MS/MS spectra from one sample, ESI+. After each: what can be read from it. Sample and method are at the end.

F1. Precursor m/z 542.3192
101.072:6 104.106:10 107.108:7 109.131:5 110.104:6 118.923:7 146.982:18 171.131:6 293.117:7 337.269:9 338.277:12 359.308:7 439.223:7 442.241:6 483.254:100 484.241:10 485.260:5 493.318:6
Ion formula probably C28H49NO7P+. A better scan would help confirm this. Elutes at 5.8 min.
Assigned peaks: 483.254 C25H40O7P+ | 439.223 C23H36O6P+ | 293.117 C19H17O3+ | 104.106 C5H14NO+

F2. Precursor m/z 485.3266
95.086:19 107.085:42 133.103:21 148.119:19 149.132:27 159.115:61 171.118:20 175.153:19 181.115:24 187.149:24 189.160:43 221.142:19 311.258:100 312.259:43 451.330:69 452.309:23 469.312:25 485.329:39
Small ions: 95.086 C7H11+. Elutes at 5.9 min.

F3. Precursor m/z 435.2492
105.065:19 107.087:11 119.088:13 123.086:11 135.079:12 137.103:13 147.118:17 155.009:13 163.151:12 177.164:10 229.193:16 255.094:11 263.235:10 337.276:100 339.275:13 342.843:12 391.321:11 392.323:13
A weak lead: LPA 18:2, C21H39O7P, [M+H]+. Elutes at 6.1 min.
Assigned peaks: 337.276 C21H37O3+ | 263.235 C18H31O+ | 229.193 C17H25+ | 177.164 C13H21+ | 155.009 C3H8O5P+ | 147.118 C11H15+ | 135.079 C9H11O+

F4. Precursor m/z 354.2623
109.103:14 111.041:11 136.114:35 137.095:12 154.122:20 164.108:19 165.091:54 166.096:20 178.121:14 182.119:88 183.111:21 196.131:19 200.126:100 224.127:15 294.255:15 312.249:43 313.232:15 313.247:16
Likely formula C20H35NO4 ([M+H]+, ion C20H36NO4+). Much of the strong signal is not assigned to this ion. Elutes at 6.1 min.

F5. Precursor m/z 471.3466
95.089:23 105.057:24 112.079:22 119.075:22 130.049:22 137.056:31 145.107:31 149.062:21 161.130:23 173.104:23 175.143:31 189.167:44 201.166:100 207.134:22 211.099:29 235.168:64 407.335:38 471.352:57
Small ions: 145.107 C5H13N4O+. Elutes at 6.1 min.

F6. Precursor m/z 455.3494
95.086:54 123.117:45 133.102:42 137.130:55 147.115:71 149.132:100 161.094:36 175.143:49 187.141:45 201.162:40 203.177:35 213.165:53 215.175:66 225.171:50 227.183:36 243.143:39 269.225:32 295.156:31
Composition C30H47O3+; not identified further. Much of the strong signal is not assigned to this ion. Elutes at 6.1 min.

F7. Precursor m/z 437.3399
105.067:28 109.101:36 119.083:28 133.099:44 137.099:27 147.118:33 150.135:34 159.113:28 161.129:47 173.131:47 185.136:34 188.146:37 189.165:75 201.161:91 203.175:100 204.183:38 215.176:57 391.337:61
Composition C30H45O2+; not identified further. Much of the strong signal is not assigned to this ion. Elutes at 6.2 min.

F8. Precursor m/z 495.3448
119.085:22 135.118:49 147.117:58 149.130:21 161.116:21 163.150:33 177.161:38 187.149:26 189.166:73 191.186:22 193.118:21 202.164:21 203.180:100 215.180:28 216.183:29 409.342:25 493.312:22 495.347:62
Composition C30H48NaO4+; not identified further. This ion alone may not settle the call. Elutes at 6.2 min.

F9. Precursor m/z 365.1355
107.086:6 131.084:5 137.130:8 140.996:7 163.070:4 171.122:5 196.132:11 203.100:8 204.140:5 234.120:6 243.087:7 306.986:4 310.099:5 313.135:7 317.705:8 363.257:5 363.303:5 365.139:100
Composition C20H22NaO5+; not identified further. This ion alone may not settle the call. Elutes at 6.3 min.

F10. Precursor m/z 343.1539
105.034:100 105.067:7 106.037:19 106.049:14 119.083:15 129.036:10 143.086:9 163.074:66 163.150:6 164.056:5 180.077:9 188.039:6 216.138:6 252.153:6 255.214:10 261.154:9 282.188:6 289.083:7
Tentatively Di(propylene glycol) dibenzoate, CC(COCC(C)OC(=O)c1ccccc1)OC(=O)c1ccccc1 or a related isomer (C20H22O5, [M+H]+). Much of the strong signal is not assigned to this ion. Elutes at 6.3 min.

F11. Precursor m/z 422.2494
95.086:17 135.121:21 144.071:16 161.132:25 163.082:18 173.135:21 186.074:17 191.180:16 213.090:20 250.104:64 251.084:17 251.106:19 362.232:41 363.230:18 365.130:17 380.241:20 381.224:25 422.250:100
Losses from the precursor: C2H2O to 380.241. Small ions: 95.086 C7H11+. Elutes at 6.3 min.

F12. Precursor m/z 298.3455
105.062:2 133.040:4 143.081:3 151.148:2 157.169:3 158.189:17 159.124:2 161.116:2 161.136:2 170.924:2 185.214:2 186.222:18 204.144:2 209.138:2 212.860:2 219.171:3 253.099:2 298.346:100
Ion formula probably C20H44N+. Likely class: Organonitrogen compounds. Elutes at 6.3 min.
Assigned peaks: 298.346 C20H44N+ (precursor) | 186.222 C12H28N+ | 158.189 C10H24N+

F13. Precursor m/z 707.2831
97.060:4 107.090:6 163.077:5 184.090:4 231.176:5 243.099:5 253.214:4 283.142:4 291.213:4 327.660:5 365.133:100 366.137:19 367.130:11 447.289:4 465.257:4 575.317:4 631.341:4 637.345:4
Tentatively Di(propylene glycol) dibenzoate, CC(COCC(C)OC(=O)c1ccccc1)OC(=O)c1ccccc1 or a related isomer (C20H22O5, [2M+Na]+). This ion alone may not settle the call. Elutes at 6.3 min.
Assigned peaks: 243.099 C13H16NaO3+

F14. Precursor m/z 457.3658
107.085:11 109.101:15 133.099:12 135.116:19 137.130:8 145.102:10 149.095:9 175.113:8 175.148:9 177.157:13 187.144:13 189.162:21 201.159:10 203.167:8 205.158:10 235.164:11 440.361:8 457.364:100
Composition C30H49O3+; not identified further. Elutes at 6.3 min.

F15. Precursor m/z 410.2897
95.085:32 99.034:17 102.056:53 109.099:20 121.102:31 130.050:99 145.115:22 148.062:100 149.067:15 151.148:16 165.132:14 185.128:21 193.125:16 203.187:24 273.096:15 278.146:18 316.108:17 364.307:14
Likely formula C23H39NO5 ([M+H]+, ion C23H40NO5+). Elutes at 6.4 min.

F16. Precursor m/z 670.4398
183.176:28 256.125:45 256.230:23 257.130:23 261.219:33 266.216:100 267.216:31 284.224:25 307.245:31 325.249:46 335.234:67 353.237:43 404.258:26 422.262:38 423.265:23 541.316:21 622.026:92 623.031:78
Ion formula probably C33H60N5O9+. A better scan would help confirm this. Elutes at 6.4 min.
Assigned peaks: 353.237 C14H33N4O6+ | 325.249 C18H33N2O3+ | 257.130 C15H17N2O2+ | 256.125 C6H18N5O6+
Chance of each structure for C33H59N5O9 [M+H]+: Stephensiolide I, CCCCCCCCCCCC(=O)NC1C(=O)NC(CO)C(=O)NC(CO)C(=O)NC(C(C)C)C(=O)NC(C(C)CC)C(=O)OC1C (24%) | none of these (76%)

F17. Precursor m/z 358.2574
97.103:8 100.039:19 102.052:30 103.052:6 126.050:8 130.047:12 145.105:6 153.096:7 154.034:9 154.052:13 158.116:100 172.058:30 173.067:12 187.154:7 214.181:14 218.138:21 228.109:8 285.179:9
Ion formula probably C19H36NO5+. Much of the strong signal is not assigned to this ion. Elutes at 6.5 min.

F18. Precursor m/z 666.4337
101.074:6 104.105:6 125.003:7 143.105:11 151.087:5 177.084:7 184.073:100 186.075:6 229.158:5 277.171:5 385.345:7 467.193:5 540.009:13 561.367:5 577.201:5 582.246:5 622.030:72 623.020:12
Ion formula probably C33H65NO10P+. Elutes at 6.6 min.
Assigned peaks: 229.158 C16H21O+ | 186.075 C8H12NO4+ | 184.073 C5H15NO4P+ | 143.105 C8H15O2+

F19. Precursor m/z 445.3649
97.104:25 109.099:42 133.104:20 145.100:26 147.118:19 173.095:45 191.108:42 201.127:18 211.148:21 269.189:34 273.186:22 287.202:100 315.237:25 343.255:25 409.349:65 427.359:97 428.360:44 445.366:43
Likely formula C29H48O3 ([M+H]+, ion C29H49O3+). Elutes at 6.6 min.
Assigned peaks: 445.366 C29H49O3+ (precursor) | 427.359 C29H47O2+ | 409.349 C29H45O+ | 287.202 C19H27O2+ | 273.186 C18H25O2+ | 211.148 C16H19+ | 201.127 C14H17O+ | 191.108 C12H15O2+ | 173.095 C12H13O+ | 145.100 C11H13+

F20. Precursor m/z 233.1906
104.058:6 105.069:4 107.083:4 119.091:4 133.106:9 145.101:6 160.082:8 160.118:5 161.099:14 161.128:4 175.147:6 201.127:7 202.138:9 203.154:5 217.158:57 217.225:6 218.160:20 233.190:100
Composition C16H25O+; not identified further. A better scan would help confirm this. Elutes at 6.6 min.

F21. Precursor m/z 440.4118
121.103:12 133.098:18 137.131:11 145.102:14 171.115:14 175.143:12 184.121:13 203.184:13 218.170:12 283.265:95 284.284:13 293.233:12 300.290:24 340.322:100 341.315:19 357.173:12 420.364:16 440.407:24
Likely formula C27H53NO3 ([M+H]+, ion C27H54NO3+). A better scan would help confirm this. Elutes at 6.8 min.
Assigned peaks: 440.407 C27H54NO3+ (precursor) | 340.322 C21H42NO2+ | 300.290 C18H38NO2+ | 283.265 C18H35O2+ | 145.102 C11H13+ | 137.131 C10H17+
Chance of each structure for C27H53NO3 [M+H]+: CCCCCCCCCCCCCCCC(=O)OCCN1C(C)(C)CC(O)CC1(C)C (in silico) (16%) | none of these (84%)

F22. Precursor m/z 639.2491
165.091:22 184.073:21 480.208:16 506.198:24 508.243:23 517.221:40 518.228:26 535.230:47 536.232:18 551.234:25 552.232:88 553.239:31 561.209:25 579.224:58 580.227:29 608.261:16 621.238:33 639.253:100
Candidate ion formulas, none certain: C31H38F3N2O9+, score 0.85; C31H40N2NaO11+, score 0.14. Top candidate: [M+H]+ of C31H37F3N2O9. If C31H38F3N2O9+: main product ions: 621.238 C31H36F3N2O8+, 579.224 C30H34F3O8+. Losses from the precursor: H2O to 621.238. Elutes at 6.8 min.

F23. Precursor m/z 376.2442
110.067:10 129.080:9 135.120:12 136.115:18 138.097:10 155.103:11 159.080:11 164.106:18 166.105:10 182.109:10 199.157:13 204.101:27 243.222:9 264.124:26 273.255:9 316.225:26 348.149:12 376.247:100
Ion formula probably C20H35NNaO4+. A better scan would help confirm this. Elutes at 6.9 min.

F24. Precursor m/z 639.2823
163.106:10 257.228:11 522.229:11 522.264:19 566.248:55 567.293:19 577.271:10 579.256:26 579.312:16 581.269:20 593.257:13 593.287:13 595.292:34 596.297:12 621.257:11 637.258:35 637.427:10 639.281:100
Ion formula probably C36H39N4O7+. This ion alone may not settle the call. Elutes at 6.9 min.
Assigned peaks: 639.281 C36H39N4O7+ (precursor) | 595.292 C35H39N4O5+ | 581.269 C35H37N2O6+ | 579.256 C34H35N4O5+ | 567.293 C34H39N4O4+ | 522.264 C34H36NO4+ | 522.229 C33H32NO5+ | 257.228 C19H29+

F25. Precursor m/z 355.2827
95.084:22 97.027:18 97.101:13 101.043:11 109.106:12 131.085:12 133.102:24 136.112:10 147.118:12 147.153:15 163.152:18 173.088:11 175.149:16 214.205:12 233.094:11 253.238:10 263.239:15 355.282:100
Ion formula probably C21H39O4+. Elutes at 7.0 min.

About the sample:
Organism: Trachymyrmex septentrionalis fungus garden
Acquired on: maXis
Run details: method: reverse phase C18, ESI positive, maXis Q-TOF; latitude and longitude as deposited: 39.87 N, 74.52 W; extract: dichloromethane-methanol 2:1; material: fungus garden
Project: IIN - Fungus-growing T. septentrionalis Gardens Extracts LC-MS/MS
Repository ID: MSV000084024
